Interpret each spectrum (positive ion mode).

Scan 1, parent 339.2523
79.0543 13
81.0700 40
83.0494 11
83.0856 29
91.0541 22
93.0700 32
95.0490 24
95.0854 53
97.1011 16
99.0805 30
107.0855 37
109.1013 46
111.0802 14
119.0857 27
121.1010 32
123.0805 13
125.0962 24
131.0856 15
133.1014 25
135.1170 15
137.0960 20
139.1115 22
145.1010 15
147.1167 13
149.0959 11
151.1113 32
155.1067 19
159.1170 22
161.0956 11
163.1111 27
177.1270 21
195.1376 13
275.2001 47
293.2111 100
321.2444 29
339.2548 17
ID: Tentatively the lipid FA 18:3;O2 ethyl ester (C20H34O4, [M+H]+). Estimated probability 0.51. Retention 6.0 min.
Annotated peaks: 339.2548 = C20H35O4+ (precursor); 293.2111 = C18H29O3+; 275.2001 = C18H27O2+; 195.1376 = C12H19O2+; 177.1270 = C12H17O+; 163.1111 = C11H15O+; 161.0956 = C11H13O+; 159.1170 = C12H15+; 155.1067 = C9H15O2+; 151.1113 = C10H15O+; 149.0959 = C10H13O+; 147.1167 = C11H15+; 145.1010 = C11H13+; 139.1115 = C9H15O+; 137.0960 = C9H13O+; 135.1170 = C10H15+; 133.1014 = C10H13+; 131.0856 = C10H11+; 125.0962 = C8H13O+; 123.0805 = C8H11O+; 121.1010 = C9H13+; 119.0857 = C9H11+; 111.0802 = C7H11O+; 109.1013 = C8H13+; 107.0855 = C8H11+; 99.0805 = C6H11O+; 97.1011 = C7H13+; 95.0854 = C7H11+; 95.0490 = C6H7O+; 93.0700 = C7H9+; 91.0541 = C7H7+; 83.0856 = C6H11+; 83.0494 = C5H7O+; 81.0700 = C6H9+; 79.0543 = C6H7+

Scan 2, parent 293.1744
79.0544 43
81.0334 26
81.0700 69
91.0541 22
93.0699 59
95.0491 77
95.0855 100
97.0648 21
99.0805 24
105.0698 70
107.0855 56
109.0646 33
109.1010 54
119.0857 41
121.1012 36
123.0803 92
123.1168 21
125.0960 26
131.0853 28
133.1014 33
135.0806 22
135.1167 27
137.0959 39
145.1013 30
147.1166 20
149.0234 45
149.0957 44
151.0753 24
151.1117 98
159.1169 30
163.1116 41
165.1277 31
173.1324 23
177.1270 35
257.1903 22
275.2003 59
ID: Likely formula C17H24O4 ([M+H]+, ion C17H25O4+). Estimated probability 0.76. Retention 6.0 min.
Annotated peaks: 177.1270 = C12H17O+; 173.1324 = C13H17+; 165.1277 = C11H17O+; 163.1116 = C11H15O+; 159.1169 = C12H15+; 151.1117 = C10H15O+; 151.0753 = C9H11O2+; 149.0957 = C10H13O+; 149.0234 = C8H5O3+; 147.1166 = C11H15+; 145.1013 = C11H13+; 137.0959 = C9H13O+; 135.1167 = C10H15+; 135.0806 = C9H11O+; 133.1014 = C10H13+; 131.0853 = C10H11+; 125.0960 = C8H13O+; 123.1168 = C9H15+; 123.0803 = C8H11O+; 121.1012 = C9H13+; 119.0857 = C9H11+; 109.1010 = C8H13+; 109.0646 = C7H9O+; 107.0855 = C8H11+; 105.0698 = C8H9+; 99.0805 = C6H11O+; 97.0648 = C6H9O+; 95.0855 = C7H11+; 95.0491 = C6H7O+; 93.0699 = C7H9+; 91.0541 = C7H7+; 81.0700 = C6H9+; 81.0334 = C5H5O+; 79.0544 = C6H7+

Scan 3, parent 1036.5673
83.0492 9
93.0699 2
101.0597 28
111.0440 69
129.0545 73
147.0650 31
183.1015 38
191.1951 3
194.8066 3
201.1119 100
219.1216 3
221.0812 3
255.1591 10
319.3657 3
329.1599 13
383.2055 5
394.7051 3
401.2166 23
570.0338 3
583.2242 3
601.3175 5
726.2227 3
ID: Likely formula C50H82O21 ([M+NH4]+, ion C50H86NO21+). Estimated probability 0.80. Retention 6.0 min.
Annotated peaks: 401.2166 = C20H33O8+; 383.2055 = C20H31O7+; 329.1599 = C16H25O7+; 255.1591 = C14H23O4+; 201.1119 = C10H17O4+; 183.1015 = C10H15O3+; 147.0650 = C6H11O4+; 129.0545 = C6H9O3+; 111.0440 = C6H7O2+; 101.0597 = C5H9O2+; 83.0492 = C5H7O+

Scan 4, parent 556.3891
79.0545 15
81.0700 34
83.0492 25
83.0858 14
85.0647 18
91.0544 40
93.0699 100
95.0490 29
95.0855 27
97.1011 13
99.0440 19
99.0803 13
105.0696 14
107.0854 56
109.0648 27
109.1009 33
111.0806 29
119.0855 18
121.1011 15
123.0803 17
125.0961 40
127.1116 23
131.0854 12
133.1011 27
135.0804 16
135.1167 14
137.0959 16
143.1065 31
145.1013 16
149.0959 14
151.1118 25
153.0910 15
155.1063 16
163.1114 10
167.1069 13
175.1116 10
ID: Low-mass fragments fit 151.1118 C10H15O+, 149.0959 C10H13O+, 145.1013 C11H13+, 143.1065 C8H15O2+, 137.0959 C9H13O+, 135.1167 C10H15+, 135.0804 C9H11O+, 133.1011 C10H13+, 131.0854 C10H11+, 127.1116 C8H15O+, 125.0961 C8H13O+, 123.0803 C8H11O+, 121.1011 C9H13+, 119.0855 C9H11+, 111.0806 C7H11O+, 109.1009 C8H13+, 109.0648 C7H9O+, 107.0854 C8H11+, 105.0696 C8H9+, 99.0803 C6H11O+, 99.0440 C5H7O2+, 97.1011 C7H13+, 95.0855 C7H11+, 95.0490 C6H7O+, 93.0699 C7H9+, 91.0544 C7H7+, 85.0647 C5H9O+, 83.0858 C6H11+, 83.0492 C5H7O+, 81.0700 C6H9+, 79.0545 C6H7+. Possible markers: 91.0544 (benzyl or tropylium). Formula candidates: C36H50N3O2+, score 0.26. Retention 6.0 min.

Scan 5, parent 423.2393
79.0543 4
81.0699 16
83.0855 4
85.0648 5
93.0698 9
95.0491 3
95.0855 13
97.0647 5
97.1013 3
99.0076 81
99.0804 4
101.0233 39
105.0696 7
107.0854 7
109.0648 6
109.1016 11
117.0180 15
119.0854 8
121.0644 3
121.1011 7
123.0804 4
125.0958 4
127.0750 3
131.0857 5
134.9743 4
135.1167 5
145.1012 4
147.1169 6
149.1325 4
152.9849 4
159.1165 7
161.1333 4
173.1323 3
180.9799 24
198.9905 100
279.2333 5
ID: Ion formula probably C20H39O7S+. This scan alone may not settle the call. Estimated probability 0.84. Retention 6.0 min.
Chance of each structure for C20H38O7S [M+H]+: Docusate, CCCCC(CC)COC(=O)CC(C(=O)OCC(CC)CCCC)S(=O)(=O)O 0.20; 1,4-di(octan-3-yloxy)-1,4-dioxobutane-2-sulfonic acid, CCCCCC(CC)OC(=O)CC(C(=O)OC(CC)CCCCC)S(=O)(=O)O 0.03; CC(C)CCCC(C)OC(=O)CC(C(=O)OC(C)CCCC(C)C)S(=O)(=O)O 0.03; 1,4-dioctoxy-1,4-dioxobutane-2-sulfonic acid, CCCCCCCCOC(=O)CC(C(=O)OCCCCCCCC)S(=O)(=O)O 0.03; not listed 0.71
Annotated peaks: 198.9905 = C4H7O7S+; 180.9799 = C4H5O6S+; 159.1165 = C12H15+; 152.9849 = C3H5O5S+; 147.1169 = C11H15+; 135.1167 = C10H15+; 131.0857 = C10H11+; 123.0804 = C8H11O+; 121.1011 = C9H13+; 119.0854 = C9H11+; 117.0180 = C4H5O4+; 109.1016 = C8H13+; 109.0648 = C7H9O+; 107.0854 = C8H11+; 105.0696 = C8H9+; 101.0233 = C4H5O3+; 99.0076 = C4H3O3+; 97.0647 = C6H9O+; 95.0855 = C7H11+; 93.0698 = C7H9+; 85.0648 = C5H9O+; 81.0699 = C6H9+

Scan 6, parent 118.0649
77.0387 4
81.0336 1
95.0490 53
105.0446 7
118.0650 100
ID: Ion formula probably C8H8N+. Retention 6.1 min.

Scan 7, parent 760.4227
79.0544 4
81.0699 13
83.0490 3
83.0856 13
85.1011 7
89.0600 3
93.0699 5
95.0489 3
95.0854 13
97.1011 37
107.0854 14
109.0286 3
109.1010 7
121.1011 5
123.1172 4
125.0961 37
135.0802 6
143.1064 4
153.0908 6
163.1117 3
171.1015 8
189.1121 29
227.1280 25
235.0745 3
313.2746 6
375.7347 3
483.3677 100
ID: Ion formula probably C34H67NO15P+. Another ion of the same compound would help confirm this. Estimated probability 0.60. Retention 6.1 min.
Annotated peaks: 483.3677 = C28H51O6+; 313.2746 = C19H37O3+; 227.1280 = C12H19O4+; 189.1121 = C9H17O4+; 171.1015 = C9H15O3+; 153.0908 = C9H13O2+; 135.0802 = C9H11O+; 125.0961 = C8H13O+; 121.1011 = C9H13+; 109.1010 = C8H13+; 107.0854 = C8H11+; 97.1011 = C7H13+; 95.0854 = C7H11+; 93.0699 = C7H9+; 85.1011 = C6H13+; 83.0856 = C6H11+; 81.0699 = C6H9+; 79.0544 = C6H7+

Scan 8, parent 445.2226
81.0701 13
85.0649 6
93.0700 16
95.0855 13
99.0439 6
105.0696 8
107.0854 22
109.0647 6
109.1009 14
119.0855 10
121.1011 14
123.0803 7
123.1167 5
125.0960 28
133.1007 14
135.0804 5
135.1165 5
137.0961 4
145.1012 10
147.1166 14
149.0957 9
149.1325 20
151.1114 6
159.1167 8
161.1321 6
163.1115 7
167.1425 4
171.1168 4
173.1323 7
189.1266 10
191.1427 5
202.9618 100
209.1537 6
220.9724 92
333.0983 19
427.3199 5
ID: Tentatively Docusate, CCCCC(CC)COC(=O)CC(C(=O)OCC(CC)CCCC)S(=O)(=O)O or a related isomer (C20H38O7S, [M+Na]+). Estimated probability 0.61. Retention 6.2 min.
Chance of each structure for C20H38O7S [M+Na]+: Docusate, CCCCC(CC)COC(=O)CC(C(=O)OCC(CC)CCCC)S(=O)(=O)O 0.30; 1,4-di(octan-3-yloxy)-1,4-dioxobutane-2-sulfonic acid, CCCCCC(CC)OC(=O)CC(C(=O)OC(CC)CCCCC)S(=O)(=O)O 0.05; 1,4-di(octan-2-yloxy)-1,4-dioxobutane-2-sulfonic acid, CCCCCCC(C)OC(=O)CC(C(=O)OC(C)CCCCCC)S(=O)(=O)O 0.04; CCCCCC(C)(C)OC(=O)CC(C(=O)OC(C)(C)CCCCC)S(=O)(=O)O 0.04; not listed 0.57
Annotated peaks: 333.0983 = C12H22NaO7S+; 220.9724 = C4H6NaO7S+; 209.1537 = C13H21O2+; 202.9618 = C4H4NaO6S+; 191.1427 = C13H19O+; 189.1266 = C13H17O+; 173.1323 = C13H17+; 171.1168 = C13H15+; 167.1425 = C11H19O+; 163.1115 = C11H15O+; 161.1321 = C12H17+; 159.1167 = C12H15+; 151.1114 = C10H15O+; 149.1325 = C11H17+; 149.0957 = C10H13O+; 147.1166 = C11H15+; 145.1012 = C11H13+; 137.0961 = C9H13O+; 135.1165 = C10H15+; 135.0804 = C9H11O+; 133.1007 = C10H13+; 125.0960 = C8H13O+; 123.1167 = C9H15+; 123.0803 = C8H11O+; 121.1011 = C9H13+; 119.0855 = C9H11+; 109.1009 = C8H13+; 109.0647 = C7H9O+; 107.0854 = C8H11+; 105.0696 = C8H9+; 99.0439 = C5H7O2+; 95.0855 = C7H11+; 93.0700 = C7H9+; 85.0649 = C5H9O+; 81.0701 = C6H9+

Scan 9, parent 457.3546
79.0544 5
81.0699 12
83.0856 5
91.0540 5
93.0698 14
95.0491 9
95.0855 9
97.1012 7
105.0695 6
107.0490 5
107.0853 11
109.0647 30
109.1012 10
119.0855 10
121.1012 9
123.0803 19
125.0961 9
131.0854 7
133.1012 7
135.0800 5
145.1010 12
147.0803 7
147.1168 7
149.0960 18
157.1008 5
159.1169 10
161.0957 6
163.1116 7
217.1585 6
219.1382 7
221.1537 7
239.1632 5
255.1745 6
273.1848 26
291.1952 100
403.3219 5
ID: Low-mass fragments fit 163.1116 C11H15O+, 159.1169 C12H15+, 149.0960 C10H13O+, 147.1168 C11H15+, 145.1010 C11H13+, 133.1012 C10H13+, 131.0854 C10H11+, 125.0961 C8H13O+, 123.0803 C8H11O+, 121.1012 C9H13+, 119.0855 C9H11+, 109.1012 C8H13+, 109.0647 C7H9O+, 107.0853 C8H11+, 107.0490 C7H7O+, 105.0695 C8H9+, 97.1012 C7H13+, 95.0855 C7H11+, 95.0491 C6H7O+, 93.0698 C7H9+, 91.0540 C7H7+, 81.0699 C6H9+, 79.0544 C6H7+. Retention 6.2 min.

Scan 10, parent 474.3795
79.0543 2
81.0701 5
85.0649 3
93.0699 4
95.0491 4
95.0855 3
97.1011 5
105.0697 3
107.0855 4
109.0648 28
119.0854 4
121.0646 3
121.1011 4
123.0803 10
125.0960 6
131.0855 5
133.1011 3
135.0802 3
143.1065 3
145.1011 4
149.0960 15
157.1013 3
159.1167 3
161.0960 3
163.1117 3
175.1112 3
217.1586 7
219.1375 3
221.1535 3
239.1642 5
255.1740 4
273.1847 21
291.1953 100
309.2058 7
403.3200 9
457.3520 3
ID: Low-mass fragments fit 149.0960 C10H13O+, 125.0960 C8H13O+, 123.0803 C8H11O+, 109.0648 C7H9O+, 81.0701 C6H9+. Formula candidates: C26H52NO6+, score 0.28. Retention 6.2 min.

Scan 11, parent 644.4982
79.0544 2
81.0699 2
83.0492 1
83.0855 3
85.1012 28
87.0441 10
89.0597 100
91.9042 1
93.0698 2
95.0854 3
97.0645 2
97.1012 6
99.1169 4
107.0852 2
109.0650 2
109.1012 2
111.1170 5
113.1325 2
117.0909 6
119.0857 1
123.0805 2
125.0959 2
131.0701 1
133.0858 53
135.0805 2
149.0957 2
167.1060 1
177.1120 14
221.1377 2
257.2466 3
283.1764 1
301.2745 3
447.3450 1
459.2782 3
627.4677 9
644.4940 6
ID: Tentatively CCCCCCCCCCCCOCCOCCOCCOCCOCCOCCOCCOCCOCCOCCO or a related isomer (C32H66O11, [M+NH4]+). Likely class: Organooxygen compounds. Estimated probability 0.66. Retention 6.2 min.
Chance of each structure for C32H66O11 [M+NH4]+: CCCCCCCCCCCCOCCOCCOCCOCCOCCOCCOCCOCCOCCOCCO 0.66; CC(C)CC(C)CC(CC(C)C)OCCOCCOCCOCCOCCOCCOCCOCCOCCOCCO 0.03; not listed 0.31
Annotated peaks: 644.4940 = C32H70NO11+ (precursor); 627.4677 = C32H67O11+; 177.1120 = C8H17O4+; 133.0858 = C6H13O3+; 117.0909 = C6H13O2+; 111.1170 = C8H15+; 99.1169 = C7H15+; 97.1012 = C7H13+; 89.0597 = C4H9O2+; 87.0441 = C4H7O2+; 85.1012 = C6H13+

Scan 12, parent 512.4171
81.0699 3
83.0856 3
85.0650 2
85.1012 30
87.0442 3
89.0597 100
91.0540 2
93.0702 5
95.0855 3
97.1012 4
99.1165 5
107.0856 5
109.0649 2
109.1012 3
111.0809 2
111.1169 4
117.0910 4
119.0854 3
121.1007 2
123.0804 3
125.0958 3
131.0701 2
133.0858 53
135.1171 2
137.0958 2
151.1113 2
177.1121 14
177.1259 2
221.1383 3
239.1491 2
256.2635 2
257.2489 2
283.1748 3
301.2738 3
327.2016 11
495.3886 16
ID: Tentatively Dodecylheptaglycol, CCCCCCCCCCCCOCCOCCOCCOCCOCCOCCOCCO or a related isomer (C26H54O8, [M+NH4]+). Likely class: Organooxygen compounds. Estimated probability 0.69. Retention 6.2 min.
Chance of each structure for C26H54O8 [M+NH4]+: Dodecylheptaglycol, CCCCCCCCCCCCOCCOCCOCCOCCOCCOCCOCCO 0.69; not listed 0.31
Annotated peaks: 495.3886 = C26H55O8+; 327.2016 = C14H31O8+; 177.1121 = C8H17O4+; 133.0858 = C6H13O3+; 111.1169 = C8H15+; 107.0856 = C8H11+; 99.1165 = C7H15+; 97.1012 = C7H13+; 93.0702 = C7H9+; 89.0597 = C4H9O2+; 85.1012 = C6H13+

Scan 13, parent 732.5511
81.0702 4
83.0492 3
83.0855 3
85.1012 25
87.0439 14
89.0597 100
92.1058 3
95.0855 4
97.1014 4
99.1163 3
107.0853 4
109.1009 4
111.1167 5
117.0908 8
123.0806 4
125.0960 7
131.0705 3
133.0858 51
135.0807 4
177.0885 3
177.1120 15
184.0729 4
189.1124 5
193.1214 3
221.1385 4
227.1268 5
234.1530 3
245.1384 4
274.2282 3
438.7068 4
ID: Formula candidates: C40H79NO8P+, score 0.55. Top candidate: [M+H]+ of C40H78NO8P. Assuming C40H79NO8P+: assigned ions: 245.1384 C12H21O5+, 227.1268 C12H19O4+, 189.1124 C9H17O4+, 125.0960 C8H13O+, 123.0806 C8H11O+, 117.0908 C6H13O2+, 111.1167 C8H15+, 109.1009 C8H13+, 107.0853 C8H11+, 97.1014 C7H13+, 95.0855 C7H11+, 87.0439 C4H7O2+, 85.1012 C6H13+. Retention 6.2 min.

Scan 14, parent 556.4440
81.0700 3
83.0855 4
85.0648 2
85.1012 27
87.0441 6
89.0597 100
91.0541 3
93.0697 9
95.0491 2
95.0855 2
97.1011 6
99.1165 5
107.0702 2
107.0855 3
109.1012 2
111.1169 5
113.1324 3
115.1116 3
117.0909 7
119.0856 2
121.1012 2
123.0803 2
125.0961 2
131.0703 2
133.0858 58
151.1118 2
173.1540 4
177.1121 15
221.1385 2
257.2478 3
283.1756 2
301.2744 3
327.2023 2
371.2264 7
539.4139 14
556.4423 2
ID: Tentatively Octaethylene glycol monododecyl ether, CCCCCCCCCCCCOCCOCCOCCOCCOCCOCCOCCOCCO or a related isomer (C28H58O9, [M+NH4]+). Likely class: Organooxygen compounds. Estimated probability 0.57. Retention 6.2 min.
Chance of each structure for C28H58O9 [M+NH4]+: Octaethylene glycol monododecyl ether, CCCCCCCCCCCCOCCOCCOCCOCCOCCOCCOCCOCCO 0.57; not listed 0.43
Annotated peaks: 556.4423 = C28H62NO9+ (precursor); 539.4139 = C28H59O9+; 371.2264 = C16H35O9+; 177.1121 = C8H17O4+; 173.1540 = C10H21O2+; 133.0858 = C6H13O3+; 117.0909 = C6H13O2+; 111.1169 = C8H15+; 99.1165 = C7H15+; 97.1011 = C7H13+; 93.0697 = C7H9+; 89.0597 = C4H9O2+; 87.0441 = C4H7O2+; 85.1012 = C6H13+

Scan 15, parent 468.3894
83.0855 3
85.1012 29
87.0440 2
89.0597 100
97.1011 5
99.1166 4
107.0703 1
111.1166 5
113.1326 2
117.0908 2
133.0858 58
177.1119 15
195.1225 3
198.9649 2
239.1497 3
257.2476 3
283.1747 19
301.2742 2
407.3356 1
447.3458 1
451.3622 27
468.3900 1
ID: Likely formula C24H50O7 ([M+NH4]+, ion C24H54NO7+). Likely class: Organooxygen compounds. Estimated probability 0.82. Retention 6.2 min.
Chance of each structure for C24H50O7 [M+NH4]+: Hexaethylene glycol monododecyl ether, CCCCCCCCCCCCOCCOCCOCCOCCOCCOCCO 0.38; CCCCCCCCCCC(C)OCCOCCOCCOCCOCCOCCO (in silico) 0.05; not listed 0.57
Annotated peaks: 468.3900 = C24H54NO7+ (precursor); 451.3622 = C24H51O7+; 283.1747 = C12H27O7+; 111.1166 = C8H15+; 99.1166 = C7H15+; 97.1011 = C7H13+; 85.1012 = C6H13+

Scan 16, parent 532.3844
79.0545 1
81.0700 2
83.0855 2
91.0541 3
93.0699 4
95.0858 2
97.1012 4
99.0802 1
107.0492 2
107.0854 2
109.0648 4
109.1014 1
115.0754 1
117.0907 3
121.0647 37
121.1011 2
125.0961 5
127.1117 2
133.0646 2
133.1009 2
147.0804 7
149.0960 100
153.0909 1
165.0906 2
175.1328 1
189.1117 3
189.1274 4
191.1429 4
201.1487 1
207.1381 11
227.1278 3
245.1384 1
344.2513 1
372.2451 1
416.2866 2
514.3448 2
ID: Ion formula probably C28H54NO8+. Retention 6.3 min.
Annotated peaks: 207.1381 = C13H19O2+; 189.1274 = C13H17O+; 149.0960 = C10H13O+; 147.0804 = C10H11O+; 125.0961 = C8H13O+; 121.0647 = C8H9O+; 109.0648 = C7H9O+; 93.0699 = C7H9+

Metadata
Species named by the depositors: Homo sapiens
Acquired on: Q Exactive
Material: surface swab
Setting: house
Extract: ethanol
Study: Homechem LCMS data
MassIVE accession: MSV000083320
